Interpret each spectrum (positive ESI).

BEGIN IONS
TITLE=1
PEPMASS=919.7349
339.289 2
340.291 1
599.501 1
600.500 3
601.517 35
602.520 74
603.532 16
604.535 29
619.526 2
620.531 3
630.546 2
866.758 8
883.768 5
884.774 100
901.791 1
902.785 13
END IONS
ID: Composition C57H100NaO7+; not identified further. This ion alone may not settle the call. Eluted at 566 s.

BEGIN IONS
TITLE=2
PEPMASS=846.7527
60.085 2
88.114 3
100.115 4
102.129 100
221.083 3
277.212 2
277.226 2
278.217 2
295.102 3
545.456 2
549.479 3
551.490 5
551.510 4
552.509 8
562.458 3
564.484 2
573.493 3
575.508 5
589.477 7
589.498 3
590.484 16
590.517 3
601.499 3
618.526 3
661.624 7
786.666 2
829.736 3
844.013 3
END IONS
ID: Tentative composition C53H100NO6+. This ion alone may not settle the call. Eluted at 560 s.

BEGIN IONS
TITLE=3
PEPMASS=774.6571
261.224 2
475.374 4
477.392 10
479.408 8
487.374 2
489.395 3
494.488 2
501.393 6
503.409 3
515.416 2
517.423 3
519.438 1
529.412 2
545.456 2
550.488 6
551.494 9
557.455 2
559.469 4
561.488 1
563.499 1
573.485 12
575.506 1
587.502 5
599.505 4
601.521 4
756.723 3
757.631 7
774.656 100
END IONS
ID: Tentative composition C48H88NO6+. Eluted at 555 s.

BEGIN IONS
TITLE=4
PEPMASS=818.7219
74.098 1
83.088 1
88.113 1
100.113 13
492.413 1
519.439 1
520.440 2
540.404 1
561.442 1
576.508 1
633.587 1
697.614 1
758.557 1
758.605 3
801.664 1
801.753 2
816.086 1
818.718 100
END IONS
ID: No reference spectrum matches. No formula scored well. Fragments with one fitting formula: 100.113 C6H14N+, 88.113 C5H14N+. Eluted at 555 s.

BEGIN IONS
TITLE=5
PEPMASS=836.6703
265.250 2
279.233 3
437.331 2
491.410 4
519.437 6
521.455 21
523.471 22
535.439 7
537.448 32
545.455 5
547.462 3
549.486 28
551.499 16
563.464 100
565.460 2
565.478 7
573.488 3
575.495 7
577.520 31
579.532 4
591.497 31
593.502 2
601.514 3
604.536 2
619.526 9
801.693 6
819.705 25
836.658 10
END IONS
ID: Tentative composition C53H90NO6+. Eluted at 557 s.

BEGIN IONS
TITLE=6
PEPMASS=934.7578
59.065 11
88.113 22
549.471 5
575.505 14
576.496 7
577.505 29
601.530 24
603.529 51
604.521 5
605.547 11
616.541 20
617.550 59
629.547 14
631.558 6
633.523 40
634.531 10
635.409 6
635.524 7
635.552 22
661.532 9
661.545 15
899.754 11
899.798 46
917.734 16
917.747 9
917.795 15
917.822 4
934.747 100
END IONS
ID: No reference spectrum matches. No formula scored well. Mass differences fit NH3 to 917.734. Fragments with one fitting formula: 88.113 C5H14N+. Eluted at 578 s.

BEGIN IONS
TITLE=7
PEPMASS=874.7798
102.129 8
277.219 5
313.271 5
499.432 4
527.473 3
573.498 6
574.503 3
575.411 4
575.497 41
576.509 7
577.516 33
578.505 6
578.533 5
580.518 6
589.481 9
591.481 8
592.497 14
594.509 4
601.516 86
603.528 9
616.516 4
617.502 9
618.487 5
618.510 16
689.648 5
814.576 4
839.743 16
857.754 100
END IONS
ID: Composition C55H104NO6+; not identified further. Eluted at 565 s.

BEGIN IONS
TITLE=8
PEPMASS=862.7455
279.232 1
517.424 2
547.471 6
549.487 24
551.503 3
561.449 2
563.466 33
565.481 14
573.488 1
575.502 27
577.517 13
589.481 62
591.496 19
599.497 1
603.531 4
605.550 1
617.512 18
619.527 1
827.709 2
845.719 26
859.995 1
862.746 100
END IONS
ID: C53H100NO7+; most likely C53H96O7 as [M+NH4]+. No structure assigned. Class: Glycerolipids. Eluted at 558 s.

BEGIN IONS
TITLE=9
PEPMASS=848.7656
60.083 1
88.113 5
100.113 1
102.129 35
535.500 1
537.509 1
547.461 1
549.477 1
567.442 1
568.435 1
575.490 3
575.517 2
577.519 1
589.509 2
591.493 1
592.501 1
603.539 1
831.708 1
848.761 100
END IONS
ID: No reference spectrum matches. No formula scored well. Fragments with one fitting formula: 102.129 C6H16N+, 88.113 C5H14N+. Eluted at 575 s.

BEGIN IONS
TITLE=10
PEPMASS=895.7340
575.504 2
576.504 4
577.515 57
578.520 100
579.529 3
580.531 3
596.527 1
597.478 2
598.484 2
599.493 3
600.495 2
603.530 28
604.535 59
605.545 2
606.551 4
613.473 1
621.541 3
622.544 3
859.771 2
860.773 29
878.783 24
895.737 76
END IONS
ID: Composition C55H100NaO7+; not identified further. This ion alone may not settle the call. Eluted at 576 s.

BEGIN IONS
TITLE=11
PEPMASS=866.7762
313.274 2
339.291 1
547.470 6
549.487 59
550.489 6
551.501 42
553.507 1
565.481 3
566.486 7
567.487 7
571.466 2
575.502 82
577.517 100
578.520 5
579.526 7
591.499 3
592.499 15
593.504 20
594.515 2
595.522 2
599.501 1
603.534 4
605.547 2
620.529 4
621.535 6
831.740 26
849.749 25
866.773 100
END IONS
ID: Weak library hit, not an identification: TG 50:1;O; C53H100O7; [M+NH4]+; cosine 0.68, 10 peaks. No formula scored well. Mass differences fit H2O + NH3 to 831.740. Eluted at 563 s.

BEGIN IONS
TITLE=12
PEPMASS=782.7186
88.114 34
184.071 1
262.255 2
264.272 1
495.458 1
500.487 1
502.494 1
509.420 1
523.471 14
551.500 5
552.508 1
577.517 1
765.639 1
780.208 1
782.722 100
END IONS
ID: Composition C48H96NO6+; not identified further. This scan alone may not settle the call. Eluted at 562 s.

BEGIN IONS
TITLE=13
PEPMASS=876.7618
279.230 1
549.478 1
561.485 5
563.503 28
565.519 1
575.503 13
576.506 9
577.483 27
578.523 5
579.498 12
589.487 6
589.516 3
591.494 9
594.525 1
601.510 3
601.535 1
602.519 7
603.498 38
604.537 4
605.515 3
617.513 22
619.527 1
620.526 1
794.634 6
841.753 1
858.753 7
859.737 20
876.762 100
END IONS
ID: C54H102NO7+; most likely C54H98O7 as [M+NH4]+. No structure assigned. Class: Glycerolipids. Eluted at 563 s.

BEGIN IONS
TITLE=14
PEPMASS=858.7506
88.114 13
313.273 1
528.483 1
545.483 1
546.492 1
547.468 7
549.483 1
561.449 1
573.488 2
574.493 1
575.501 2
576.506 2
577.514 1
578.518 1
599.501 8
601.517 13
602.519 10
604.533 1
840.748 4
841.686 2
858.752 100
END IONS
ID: Tentative composition C54H100NO6+. This scan alone may not settle the call. Eluted at 562 s.

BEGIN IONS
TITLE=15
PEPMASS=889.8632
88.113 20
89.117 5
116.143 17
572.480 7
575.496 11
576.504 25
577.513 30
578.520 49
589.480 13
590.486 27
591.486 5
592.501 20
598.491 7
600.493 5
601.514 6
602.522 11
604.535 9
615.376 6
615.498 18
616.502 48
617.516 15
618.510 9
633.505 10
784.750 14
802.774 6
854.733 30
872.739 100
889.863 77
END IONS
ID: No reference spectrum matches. No formula scored well. Fragments with one fitting formula: 116.143 C7H18N+, 88.113 C5H14N+. Eluted at 576 s.

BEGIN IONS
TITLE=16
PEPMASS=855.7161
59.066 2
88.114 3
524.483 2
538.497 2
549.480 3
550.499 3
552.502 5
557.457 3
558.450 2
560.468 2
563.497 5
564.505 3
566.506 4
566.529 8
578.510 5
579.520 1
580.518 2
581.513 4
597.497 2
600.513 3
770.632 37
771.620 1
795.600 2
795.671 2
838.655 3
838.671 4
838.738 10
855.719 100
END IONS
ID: Tentative composition C53H95N2O6+. This ion alone may not settle the call. Eluted at 570 s.

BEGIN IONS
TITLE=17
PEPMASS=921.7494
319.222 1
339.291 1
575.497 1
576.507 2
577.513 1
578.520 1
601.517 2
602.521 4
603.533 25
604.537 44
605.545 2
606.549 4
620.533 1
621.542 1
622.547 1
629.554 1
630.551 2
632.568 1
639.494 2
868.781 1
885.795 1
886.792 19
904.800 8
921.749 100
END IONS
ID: Composition C57H102NaO7+; not identified further. This ion alone may not settle the call. Eluted at 576 s.

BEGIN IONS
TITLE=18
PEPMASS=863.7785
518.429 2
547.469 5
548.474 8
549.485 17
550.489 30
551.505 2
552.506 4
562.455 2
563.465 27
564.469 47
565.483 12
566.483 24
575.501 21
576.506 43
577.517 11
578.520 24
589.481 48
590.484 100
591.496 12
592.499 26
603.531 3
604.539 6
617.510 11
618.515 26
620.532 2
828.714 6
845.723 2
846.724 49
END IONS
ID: Tentative composition C53H103N2O6+. This ion alone may not settle the call. Eluted at 558 s.

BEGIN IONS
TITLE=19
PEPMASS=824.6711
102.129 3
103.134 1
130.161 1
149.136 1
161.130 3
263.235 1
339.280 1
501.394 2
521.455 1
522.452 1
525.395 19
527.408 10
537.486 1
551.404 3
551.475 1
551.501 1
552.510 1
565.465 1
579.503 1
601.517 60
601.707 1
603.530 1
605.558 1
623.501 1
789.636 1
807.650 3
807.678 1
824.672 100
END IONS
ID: Tentative composition C52H90NO6+. Eluted at 565 s.

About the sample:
Sample origin: Homo sapiens
Sample metadata: material: subcutaneous adipose tissue; method: QTOF positive mode; treatment: one hour after acute exercise
Project: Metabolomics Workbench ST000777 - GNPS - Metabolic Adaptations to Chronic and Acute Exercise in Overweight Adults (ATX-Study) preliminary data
Keywords: Metabolomics Workbench, ST000777, MS analysis
Repository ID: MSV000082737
